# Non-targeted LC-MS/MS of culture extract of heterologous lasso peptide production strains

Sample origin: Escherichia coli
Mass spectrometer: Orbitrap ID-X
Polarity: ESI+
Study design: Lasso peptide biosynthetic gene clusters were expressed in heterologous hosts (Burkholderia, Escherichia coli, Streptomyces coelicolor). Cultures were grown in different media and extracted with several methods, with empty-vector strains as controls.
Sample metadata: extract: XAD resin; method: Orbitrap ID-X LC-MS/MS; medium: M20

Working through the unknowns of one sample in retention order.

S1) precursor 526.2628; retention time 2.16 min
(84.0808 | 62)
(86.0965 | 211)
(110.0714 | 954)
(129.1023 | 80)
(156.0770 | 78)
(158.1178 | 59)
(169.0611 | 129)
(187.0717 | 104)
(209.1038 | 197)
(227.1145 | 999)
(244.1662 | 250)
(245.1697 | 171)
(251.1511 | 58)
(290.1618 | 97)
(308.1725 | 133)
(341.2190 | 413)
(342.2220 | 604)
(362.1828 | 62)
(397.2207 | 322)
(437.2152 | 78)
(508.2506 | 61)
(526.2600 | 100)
[M+H]+ of C22H35N7O8; a weak lead is CC(C)CC(NC(=O)CNC(=O)C(N)CCC(=O)O)C(=O)NC(Cc1cnc[nH]1)C(=O)NC(C)C(=O)O or something close to it.
Candidates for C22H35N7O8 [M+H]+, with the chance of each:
CC(C)CC(NC(=O)CNC(=O)C(N)CCC(=O)O)C(=O)NC(Cc1cnc[nH]1)C(=O)NC(C)C(=O)O (0.10)
other (0.90)
Assigned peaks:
m/z 526.2600 precursor
m/z 508.2506 C22H34N7O7+
m/z 437.2152 C19H29N6O6+
m/z 397.2207 C17H29N6O5+
m/z 362.1828 C17H24N5O4+
m/z 341.2190 C16H29N4O4+
m/z 308.1725 C14H22N5O3+
m/z 290.1618 C14H20N5O2+
m/z 251.1511 C12H19N4O2+
m/z 244.1662 C11H22N3O3+
m/z 227.1145 C9H15N4O3+
m/z 209.1038 C9H13N4O2+
m/z 187.0717 C7H11N2O4+
m/z 169.0611 C7H9N2O3+
m/z 158.1178 C8H16NO2+
m/z 156.0770 C6H10N3O2+
m/z 129.1023 C6H13N2O+
m/z 110.0714 C5H8N3+
m/z 86.0965 C5H12N+
m/z 84.0808 C5H10N+

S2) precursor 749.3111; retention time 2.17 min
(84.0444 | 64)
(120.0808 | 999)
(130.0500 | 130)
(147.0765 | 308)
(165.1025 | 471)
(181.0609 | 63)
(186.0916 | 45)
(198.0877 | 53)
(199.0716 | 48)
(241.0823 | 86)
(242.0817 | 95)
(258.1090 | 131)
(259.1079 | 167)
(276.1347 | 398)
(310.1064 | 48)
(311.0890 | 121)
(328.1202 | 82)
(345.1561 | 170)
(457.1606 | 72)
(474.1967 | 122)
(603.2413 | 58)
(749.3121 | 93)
Ion C32H45N8O13+, likely [M+H]+ of C32H44N8O13; structure open.
Candidates, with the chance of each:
C=C(NC(=O)C(CCC(N)=O)NC(=O)C(N)Cc1ccccc1)C(=O)NC(CCC(=O)O)C(=O)NC(CCC(=O)O)C(=O)NC(CCC(N)=O)C(=O)O as [M+H]+ (in silico) (0.16)
NC(=O)CCC(NC(=O)C(CCC(=O)O)NC(=O)C(CCC(=O)O)NC(=O)C(CO)NC(=O)C(CCC(N)=O)NC(=O)C(N)Cc1ccccc1)C(=O)O as [M+H-H2O]+ (0.10)
other (0.74)
Assigned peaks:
m/z 749.3121 precursor
m/z 603.2413 C27H35N6O10+
m/z 474.1967 C21H32NO11+
m/z 457.1606 C23H25N2O8+
m/z 311.0890 C14H11N6O3+
m/z 276.1347 C14H18N3O3+
m/z 259.1079 C14H15N2O3+
m/z 242.0817 C14H12NO3+
m/z 241.0823 C10H13N2O5+
m/z 199.0716 C8H11N2O4+
m/z 198.0877 C8H12N3O3+
m/z 186.0916 C12H12NO+
m/z 181.0609 C8H9N2O3+
m/z 165.1025 C9H13N2O+
m/z 147.0765 C5H11N2O3+
m/z 130.0500 C5H8NO3+
m/z 120.0808 C8H10N+
m/z 84.0444 C4H6NO+

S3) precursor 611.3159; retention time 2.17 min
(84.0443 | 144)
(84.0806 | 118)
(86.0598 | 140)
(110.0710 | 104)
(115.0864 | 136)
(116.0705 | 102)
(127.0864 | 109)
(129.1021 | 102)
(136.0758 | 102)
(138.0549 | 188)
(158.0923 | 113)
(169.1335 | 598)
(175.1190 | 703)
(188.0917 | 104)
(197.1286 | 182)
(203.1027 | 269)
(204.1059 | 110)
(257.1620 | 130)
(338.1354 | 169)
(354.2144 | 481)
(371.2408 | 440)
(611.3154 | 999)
By mass alone: 169.1335 C9H17N2O+, 158.0923 C6H12N3O2+, 138.0549 C7H8NO2+, 136.0758 C8H10NO+, 129.1021 C6H13N2O+, 127.0864 C6H11N2O+, 116.0705 C5H10NO2+, 115.0864 C5H11N2O+, 110.0710 C5H8N3+, 86.0598 C4H8NO+, 84.0806 C5H10N+, 84.0443 C4H6NO+. Often a marker: 84.0806 (lysine or pipecolate immonium), 84.0443 (glutamate or glutamine fragment); isomers are possible. Ranked ion formulas (unconfirmed): C26H43N8O9+ (score 0.09, explains 96%). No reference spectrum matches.

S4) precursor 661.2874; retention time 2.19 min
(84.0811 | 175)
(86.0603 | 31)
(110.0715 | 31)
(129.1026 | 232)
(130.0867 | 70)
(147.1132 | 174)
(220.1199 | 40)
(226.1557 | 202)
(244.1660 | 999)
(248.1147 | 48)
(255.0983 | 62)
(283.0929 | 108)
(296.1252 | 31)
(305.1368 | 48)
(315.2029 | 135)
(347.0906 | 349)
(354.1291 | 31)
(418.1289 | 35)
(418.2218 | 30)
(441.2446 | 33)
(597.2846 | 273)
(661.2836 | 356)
Ion C27H45N6O11S+, likely [M+H]+ of C27H44N6O11S; structure open. Likely class: Polypeptides.
Assigned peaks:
m/z 661.2836 precursor
m/z 315.2029 C14H27N4O4+
m/z 248.1147 C11H14N5O2+
m/z 244.1660 C11H22N3O3+
m/z 226.1557 C11H20N3O2+
m/z 220.1199 C10H14N5O+
m/z 147.1132 C6H15N2O2+
m/z 130.0867 C6H12NO2+
m/z 129.1026 C6H13N2O+
m/z 84.0811 C5H10N+

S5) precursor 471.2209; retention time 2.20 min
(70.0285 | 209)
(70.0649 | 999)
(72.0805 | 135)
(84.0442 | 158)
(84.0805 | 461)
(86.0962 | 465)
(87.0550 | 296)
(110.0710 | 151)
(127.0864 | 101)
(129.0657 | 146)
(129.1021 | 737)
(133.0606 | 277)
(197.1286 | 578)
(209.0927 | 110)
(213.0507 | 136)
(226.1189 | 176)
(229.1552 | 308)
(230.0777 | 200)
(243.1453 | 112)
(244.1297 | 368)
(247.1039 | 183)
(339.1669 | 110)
Ion C19H31N6O8+, likely [M+H]+ of C19H30N6O8; structure open. A better scan would help confirm this.
Assigned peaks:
m/z 339.1669 C15H23N4O5+
m/z 247.1039 C8H15N4O5+
m/z 244.1297 C10H18N3O4+
m/z 243.1453 C10H19N4O3+
m/z 230.0777 C8H12N3O5+
m/z 229.1552 C11H21N2O3+
m/z 226.1189 C10H16N3O3+
m/z 213.0507 C8H9N2O5+
m/z 209.0927 C10H13N2O3+
m/z 197.1286 C10H17N2O2+
m/z 133.0606 C4H9N2O3+
m/z 129.1021 C6H13N2O+
m/z 129.0657 C5H9N2O2+
m/z 127.0864 C6H11N2O+
m/z 110.0710 C5H8N3+
m/z 87.0550 C3H7N2O+
m/z 86.0962 C5H12N+
m/z 84.0805 C5H10N+
m/z 84.0442 C4H6NO+
m/z 72.0805 C4H10N+
m/z 70.0649 C4H8N+
m/z 70.0285 C3H4NO+

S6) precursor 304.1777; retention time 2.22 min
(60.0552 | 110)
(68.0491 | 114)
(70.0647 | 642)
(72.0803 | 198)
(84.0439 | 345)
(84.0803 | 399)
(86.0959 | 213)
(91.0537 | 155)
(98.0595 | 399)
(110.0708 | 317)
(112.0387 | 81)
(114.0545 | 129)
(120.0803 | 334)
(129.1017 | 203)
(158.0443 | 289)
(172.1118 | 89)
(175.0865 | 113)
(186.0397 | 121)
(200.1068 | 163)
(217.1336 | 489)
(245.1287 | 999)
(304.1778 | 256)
[M+H]+ of C15H21N5O2; a weak lead is N=C(N)NCCCC1NC(=O)C(Cc2ccccc2)NC1=O or something close to it. Likely class: Carboxylic acids and derivatives.
Candidates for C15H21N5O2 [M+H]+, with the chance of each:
N=C(N)NCCCC1NC(=O)C(Cc2ccccc2)NC1=O (0.52)
CC1(CCNC(=N)N)NC(=O)C(Cc2ccccc2)NC1=O (in silico) (0.03)
other (0.45)
Assigned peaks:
m/z 304.1778 precursor
m/z 245.1287 C14H17N2O2+
m/z 217.1336 C13H17N2O+
m/z 200.1068 C13H14NO+
m/z 175.0865 C10H11N2O+
m/z 172.1118 C12H14N+
m/z 129.1017 C6H13N2O+
m/z 120.0803 C8H10N+
m/z 114.0545 C5H8NO2+
m/z 112.0387 C5H6NO2+
m/z 110.0708 C5H8N3+
m/z 98.0595 C5H8NO+
m/z 91.0537 C7H7+
m/z 86.0959 C5H12N+
m/z 84.0803 C5H10N+
m/z 84.0439 C4H6NO+
m/z 72.0803 C4H10N+
m/z 70.0647 C4H8N+
m/z 68.0491 C4H6N+

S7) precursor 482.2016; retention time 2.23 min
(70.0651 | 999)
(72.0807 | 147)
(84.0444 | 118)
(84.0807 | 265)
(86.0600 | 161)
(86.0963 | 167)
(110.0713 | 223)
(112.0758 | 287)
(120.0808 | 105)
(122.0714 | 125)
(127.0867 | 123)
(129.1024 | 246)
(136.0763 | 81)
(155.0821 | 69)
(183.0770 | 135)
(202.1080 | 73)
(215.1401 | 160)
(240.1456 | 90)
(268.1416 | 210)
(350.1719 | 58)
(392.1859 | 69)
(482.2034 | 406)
By mass alone: 155.0821 C7H11N2O2+, 136.0763 C8H10NO+, 129.1024 C6H13N2O+, 127.0867 C6H11N2O+, 122.0714 C6H8N3+, 120.0808 C8H10N+, 112.0758 C6H10NO+, 110.0713 C5H8N3+, 86.0963 C5H12N+, 86.0600 C4H8NO+, 84.0807 C5H10N+, 84.0444 C4H6NO+, 72.0807 C4H10N+, 70.0651 C4H8N+. Often a marker: 110.0713 (histidine immonium), 86.0963 (leucine or isoleucine immonium), 84.0807 (lysine or pipecolate immonium); isomers are possible. No formula scored well. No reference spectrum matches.

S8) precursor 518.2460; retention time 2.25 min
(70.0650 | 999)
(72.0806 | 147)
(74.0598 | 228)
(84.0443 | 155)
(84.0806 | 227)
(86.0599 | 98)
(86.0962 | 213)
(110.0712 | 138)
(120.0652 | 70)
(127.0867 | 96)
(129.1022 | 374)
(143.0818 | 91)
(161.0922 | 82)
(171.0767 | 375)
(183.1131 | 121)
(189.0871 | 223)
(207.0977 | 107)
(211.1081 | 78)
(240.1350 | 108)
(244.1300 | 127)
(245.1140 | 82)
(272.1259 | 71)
Ion C21H36N5O10+, likely [M+H]+ of C21H35N5O10; structure open. Likely class: Polypeptides. A better scan would help confirm this.
Candidates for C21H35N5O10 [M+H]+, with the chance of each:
CC(C)C(NC(=O)C1CCC(=O)N1)C(=O)NC(C(=O)NC(CO)C(=O)NC(C(=O)O)C(C)O)C(C)O (in silico) (0.16)
other (0.84)
Assigned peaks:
m/z 245.1140 C10H17N2O5+
m/z 244.1300 C10H18N3O4+
m/z 240.1350 C11H18N3O3+
m/z 211.1081 C10H15N2O3+
m/z 207.0977 C7H15N2O5+
m/z 189.0871 C7H13N2O4+
m/z 183.1131 C9H15N2O2+
m/z 171.0767 C7H11N2O3+
m/z 161.0922 C6H13N2O3+
m/z 143.0818 C6H11N2O2+
m/z 129.1022 C6H13N2O+
m/z 127.0867 C6H11N2O+
m/z 120.0652 C4H10NO3+
m/z 110.0712 C5H8N3+
m/z 86.0962 C5H12N+
m/z 86.0599 C4H8NO+
m/z 84.0806 C5H10N+
m/z 84.0443 C4H6NO+
m/z 74.0598 C3H8NO+
m/z 72.0806 C4H10N+
m/z 70.0650 C4H8N+

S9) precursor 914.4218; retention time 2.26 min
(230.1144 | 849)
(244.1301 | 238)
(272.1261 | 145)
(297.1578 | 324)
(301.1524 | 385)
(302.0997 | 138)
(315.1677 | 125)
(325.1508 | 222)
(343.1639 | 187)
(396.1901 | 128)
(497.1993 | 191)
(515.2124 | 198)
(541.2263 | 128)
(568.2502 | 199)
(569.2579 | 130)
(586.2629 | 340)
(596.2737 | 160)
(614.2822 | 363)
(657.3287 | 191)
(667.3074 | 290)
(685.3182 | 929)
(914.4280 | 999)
No formula scored well. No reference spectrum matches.

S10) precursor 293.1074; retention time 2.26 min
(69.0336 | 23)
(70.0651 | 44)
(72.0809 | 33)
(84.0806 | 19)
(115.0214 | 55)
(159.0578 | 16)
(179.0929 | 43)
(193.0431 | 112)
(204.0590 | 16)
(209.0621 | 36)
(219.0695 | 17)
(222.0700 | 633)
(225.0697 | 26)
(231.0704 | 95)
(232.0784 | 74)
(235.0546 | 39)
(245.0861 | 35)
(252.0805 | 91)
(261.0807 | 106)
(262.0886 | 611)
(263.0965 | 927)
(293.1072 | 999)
Precursor loses CH2O to 263.0965, CH4O to 261.0807. Ranked ion formulas (unconfirmed): C13H17N4O2S+ (score 0.78, explains 98%). The first would be C13H16N4O2S as [M+H]+. If C13H17N4O2S+: main product ions: 263.0965 C12H15N4OS+, 261.0807 C12H13N4OS+, 252.0805 C11H14N3O2S+, 235.0546 C11H11N2O2S+, 231.0704 C11H11N4S+, 222.0700 C10H12N3OS+, 193.0431 C9H9N2OS+, 179.0929 C8H11N4O+, 115.0214 C5H7OS+, 70.0651 C4H8N+. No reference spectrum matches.

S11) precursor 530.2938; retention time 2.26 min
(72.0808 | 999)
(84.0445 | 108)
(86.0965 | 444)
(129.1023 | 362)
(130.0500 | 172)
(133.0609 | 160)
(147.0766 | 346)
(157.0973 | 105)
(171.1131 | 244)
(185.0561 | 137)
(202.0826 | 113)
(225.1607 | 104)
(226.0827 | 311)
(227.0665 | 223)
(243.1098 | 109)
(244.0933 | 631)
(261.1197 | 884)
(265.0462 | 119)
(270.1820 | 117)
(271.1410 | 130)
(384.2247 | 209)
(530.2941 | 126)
[M+H]+ of C22H39N7O8; a weak lead is CCC(C)C(N)C(=O)NCC(=O)NC(C(=O)NC(CC(N)=O)C(=O)NC(CCC(N)=O)C(=O)O)C(C)C or something close to it. Likely class: Polypeptides.
Candidates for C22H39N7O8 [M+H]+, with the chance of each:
CCC(C)C(N)C(=O)NCC(=O)NC(C(=O)NC(CC(N)=O)C(=O)NC(CCC(N)=O)C(=O)O)C(C)C (0.11)
CC(C)CC(N)C(=O)NCC(=O)NC(C(=O)NC(CC(N)=O)C(=O)NC(CCC(N)=O)C(=O)O)C(C)C (in silico) (0.03)
other (0.86)
Assigned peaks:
m/z 530.2941 precursor
m/z 384.2247 C17H30N5O5+
m/z 271.1410 C11H19N4O4+
m/z 270.1820 C13H24N3O3+
m/z 261.1197 C9H17N4O5+
m/z 243.1098 C9H15N4O4+
m/z 227.0665 C9H11N2O5+
m/z 225.1607 C12H21N2O2+
m/z 202.0826 C7H12N3O4+
m/z 185.0561 C7H9N2O4+
m/z 171.1131 C8H15N2O2+
m/z 157.0973 C7H13N2O2+
m/z 147.0766 C5H11N2O3+
m/z 133.0609 C4H9N2O3+
m/z 130.0500 C5H8NO3+
m/z 129.1023 C6H13N2O+
m/z 86.0965 C5H12N+
m/z 84.0445 C4H6NO+
m/z 72.0808 C4H10N+

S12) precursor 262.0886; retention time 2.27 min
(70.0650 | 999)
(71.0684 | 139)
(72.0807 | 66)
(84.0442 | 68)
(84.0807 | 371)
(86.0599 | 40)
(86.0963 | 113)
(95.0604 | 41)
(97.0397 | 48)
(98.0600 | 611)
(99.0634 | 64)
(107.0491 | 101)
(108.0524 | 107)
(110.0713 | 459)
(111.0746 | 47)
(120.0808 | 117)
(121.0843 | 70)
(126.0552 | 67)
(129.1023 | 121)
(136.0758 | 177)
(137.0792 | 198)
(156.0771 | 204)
By mass alone: 136.0758 C8H10NO+, 126.0552 C6H8NO2+, 120.0808 C8H10N+, 107.0491 C7H7O+, 98.0600 C5H8NO+, 84.0807 C5H10N+, 84.0442 C4H6NO+, 72.0807 C4H10N+, 70.0650 C4H8N+. Often a marker: 136.0758 (tyrosine immonium), 84.0807 (lysine or pipecolate immonium), 70.0650 (proline immonium); isomers are possible. No formula scored well. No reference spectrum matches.

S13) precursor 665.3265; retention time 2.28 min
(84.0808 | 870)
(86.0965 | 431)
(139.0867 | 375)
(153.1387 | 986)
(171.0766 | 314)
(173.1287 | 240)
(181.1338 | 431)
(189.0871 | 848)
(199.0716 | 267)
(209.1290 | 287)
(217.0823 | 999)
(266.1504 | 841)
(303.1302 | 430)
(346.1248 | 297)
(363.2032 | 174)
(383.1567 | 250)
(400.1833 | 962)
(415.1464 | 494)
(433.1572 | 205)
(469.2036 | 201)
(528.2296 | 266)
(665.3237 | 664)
By mass alone: 173.1287 C8H17N2O2+, 171.0766 C7H11N2O3+, 153.1387 C9H17N2+, 139.0867 C7H11N2O+, 86.0965 C5H12N+, 84.0808 C5H10N+. Often a marker: 86.0965 (leucine or isoleucine immonium), 84.0808 (lysine or pipecolate immonium); isomers are possible. No formula scored well. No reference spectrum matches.

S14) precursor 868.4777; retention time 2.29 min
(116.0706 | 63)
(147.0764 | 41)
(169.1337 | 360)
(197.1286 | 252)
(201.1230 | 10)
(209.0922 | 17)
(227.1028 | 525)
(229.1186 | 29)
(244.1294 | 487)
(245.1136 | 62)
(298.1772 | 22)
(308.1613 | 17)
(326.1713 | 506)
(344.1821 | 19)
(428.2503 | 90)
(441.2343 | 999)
By mass alone: 169.1337 C9H17N2O+, 116.0706 C5H10NO2+. No formula scored well. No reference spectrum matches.

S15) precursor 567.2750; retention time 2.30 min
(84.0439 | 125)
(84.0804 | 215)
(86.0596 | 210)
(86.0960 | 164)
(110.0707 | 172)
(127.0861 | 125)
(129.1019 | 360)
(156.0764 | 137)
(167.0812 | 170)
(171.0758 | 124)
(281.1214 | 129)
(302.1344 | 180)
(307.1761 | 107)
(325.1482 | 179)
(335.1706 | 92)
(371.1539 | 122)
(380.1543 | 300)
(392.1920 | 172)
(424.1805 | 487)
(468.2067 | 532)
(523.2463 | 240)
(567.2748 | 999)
Ion C23H40N6NaO9+, likely [M+Na]+ of C23H40N6O9; structure open. A better scan would help confirm this.
Candidates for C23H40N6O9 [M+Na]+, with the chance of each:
CC(C)C(NC(=O)C1CCCN1C(=O)C(NC(=O)C(CCC(N)=O)NC(=O)C(N)C(C)O)C(C)O)C(=O)O (in silico) (0.13)
other (0.87)
Assigned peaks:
m/z 567.2748 precursor
m/z 468.2067 C18H31N5NaO8+
m/z 424.1805 C16H27N5NaO7+
m/z 380.1543 C14H23N5NaO6+
m/z 371.1539 C13H24N4NaO7+
m/z 325.1482 C12H22N4NaO5+
m/z 302.1344 C12H20N3O6+
m/z 171.0758 C7H11N2O3+
m/z 167.0812 C8H11N2O2+
m/z 156.0764 C6H10N3O2+
m/z 129.1019 C6H13N2O+
m/z 127.0861 C6H11N2O+
m/z 110.0707 C5H8N3+
m/z 86.0960 C5H12N+
m/z 86.0596 C4H8NO+
m/z 84.0804 C5H10N+
m/z 84.0439 C4H6NO+
